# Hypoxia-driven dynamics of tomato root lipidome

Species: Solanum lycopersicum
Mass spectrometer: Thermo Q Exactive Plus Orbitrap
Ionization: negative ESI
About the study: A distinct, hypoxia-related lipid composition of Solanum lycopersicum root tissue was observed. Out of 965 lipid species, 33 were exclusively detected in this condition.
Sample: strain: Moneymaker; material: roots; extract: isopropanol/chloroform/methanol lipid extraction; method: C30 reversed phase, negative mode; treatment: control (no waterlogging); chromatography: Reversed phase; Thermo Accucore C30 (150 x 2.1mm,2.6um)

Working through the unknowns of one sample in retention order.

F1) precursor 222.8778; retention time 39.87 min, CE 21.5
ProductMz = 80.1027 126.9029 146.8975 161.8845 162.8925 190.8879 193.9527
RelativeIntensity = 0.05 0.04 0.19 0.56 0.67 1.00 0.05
Reads as inorganic or metal-containing ion.

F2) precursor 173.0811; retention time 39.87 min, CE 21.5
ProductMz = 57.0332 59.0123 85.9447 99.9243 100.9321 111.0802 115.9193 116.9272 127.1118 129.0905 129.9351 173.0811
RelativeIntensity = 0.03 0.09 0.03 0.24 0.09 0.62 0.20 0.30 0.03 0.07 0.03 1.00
Reads as inorganic or metal-containing ion. This scan alone may not settle the call.

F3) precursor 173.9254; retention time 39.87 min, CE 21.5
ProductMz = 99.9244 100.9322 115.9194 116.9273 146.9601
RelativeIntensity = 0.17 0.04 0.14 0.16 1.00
Reads as inorganic or metal-containing ion.

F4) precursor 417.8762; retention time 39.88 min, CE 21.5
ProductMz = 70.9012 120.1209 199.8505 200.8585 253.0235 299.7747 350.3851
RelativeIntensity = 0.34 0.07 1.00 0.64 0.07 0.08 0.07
Reads as inorganic or metal-containing ion. This scan alone may not settle the call.

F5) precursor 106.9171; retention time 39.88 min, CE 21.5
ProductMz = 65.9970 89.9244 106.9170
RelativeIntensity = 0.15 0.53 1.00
Reads as inorganic or metal-containing ion. This scan alone may not settle the call.

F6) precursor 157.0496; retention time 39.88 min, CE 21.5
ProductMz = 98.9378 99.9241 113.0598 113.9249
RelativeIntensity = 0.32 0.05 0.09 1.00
Reads as inorganic or metal-containing ion. The spectrum may be mixed.

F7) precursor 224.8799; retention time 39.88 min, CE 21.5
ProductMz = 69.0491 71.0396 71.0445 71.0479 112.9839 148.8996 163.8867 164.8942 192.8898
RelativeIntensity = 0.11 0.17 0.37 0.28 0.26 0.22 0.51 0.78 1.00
Reads as inorganic or metal-containing ion.

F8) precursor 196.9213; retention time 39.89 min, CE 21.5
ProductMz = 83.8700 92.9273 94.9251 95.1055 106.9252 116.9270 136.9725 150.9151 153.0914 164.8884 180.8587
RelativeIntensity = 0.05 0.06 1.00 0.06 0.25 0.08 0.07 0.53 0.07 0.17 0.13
Reads as inorganic or metal-containing ion.

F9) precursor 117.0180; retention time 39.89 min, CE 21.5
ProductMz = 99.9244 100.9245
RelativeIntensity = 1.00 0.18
Reads as inorganic or metal-containing ion. This scan alone may not settle the call. The spectrum may be mixed.

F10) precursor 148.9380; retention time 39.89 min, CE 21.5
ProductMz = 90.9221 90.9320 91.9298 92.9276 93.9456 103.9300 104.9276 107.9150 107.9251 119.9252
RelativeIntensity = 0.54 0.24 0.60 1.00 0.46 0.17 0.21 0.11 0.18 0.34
Reads as inorganic or metal-containing ion. The spectrum may be mixed.

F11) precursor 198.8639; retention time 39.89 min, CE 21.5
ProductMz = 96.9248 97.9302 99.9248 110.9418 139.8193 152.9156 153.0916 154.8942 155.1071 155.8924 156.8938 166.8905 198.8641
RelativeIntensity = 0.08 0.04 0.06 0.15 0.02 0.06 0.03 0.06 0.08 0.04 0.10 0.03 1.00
Reads as inorganic or metal-containing ion. The spectrum may be mixed.

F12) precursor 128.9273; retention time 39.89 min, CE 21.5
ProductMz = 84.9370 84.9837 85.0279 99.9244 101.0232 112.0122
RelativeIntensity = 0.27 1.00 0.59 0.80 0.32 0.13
Reads as inorganic or metal-containing ion. The spectrum may be mixed.

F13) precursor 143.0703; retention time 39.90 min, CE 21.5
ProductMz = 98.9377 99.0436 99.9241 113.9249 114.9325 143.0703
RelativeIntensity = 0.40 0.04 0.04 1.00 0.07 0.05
Reads as inorganic or metal-containing ion. The spectrum may be mixed.

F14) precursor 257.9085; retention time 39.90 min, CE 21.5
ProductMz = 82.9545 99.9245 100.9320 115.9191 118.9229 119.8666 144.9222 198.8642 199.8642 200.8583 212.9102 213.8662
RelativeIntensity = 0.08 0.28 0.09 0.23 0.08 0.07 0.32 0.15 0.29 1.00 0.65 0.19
Reads as inorganic or metal-containing ion.

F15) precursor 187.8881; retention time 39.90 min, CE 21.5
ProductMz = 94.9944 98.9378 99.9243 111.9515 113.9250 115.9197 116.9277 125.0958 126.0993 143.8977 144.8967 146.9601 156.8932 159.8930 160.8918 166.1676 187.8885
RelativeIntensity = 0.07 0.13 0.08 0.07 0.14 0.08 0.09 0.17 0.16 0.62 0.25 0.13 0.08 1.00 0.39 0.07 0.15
Reads as inorganic or metal-containing ion. The spectrum may be mixed.

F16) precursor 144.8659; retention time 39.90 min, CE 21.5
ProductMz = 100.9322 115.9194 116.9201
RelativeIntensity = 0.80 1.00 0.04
Reads as inorganic or metal-containing ion. The spectrum may be mixed.

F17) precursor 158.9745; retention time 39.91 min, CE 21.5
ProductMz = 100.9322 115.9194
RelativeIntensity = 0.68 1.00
Reads as inorganic or metal-containing ion.

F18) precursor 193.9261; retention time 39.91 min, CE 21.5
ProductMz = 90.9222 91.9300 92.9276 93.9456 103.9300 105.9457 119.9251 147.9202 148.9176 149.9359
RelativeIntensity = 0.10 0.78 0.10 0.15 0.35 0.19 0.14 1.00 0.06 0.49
Reads as inorganic or metal-containing ion.

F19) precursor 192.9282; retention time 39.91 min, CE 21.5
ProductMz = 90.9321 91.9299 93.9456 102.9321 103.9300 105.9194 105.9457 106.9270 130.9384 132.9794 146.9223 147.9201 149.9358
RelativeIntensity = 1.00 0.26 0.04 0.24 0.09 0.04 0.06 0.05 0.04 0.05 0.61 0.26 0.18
Reads as inorganic or metal-containing ion.
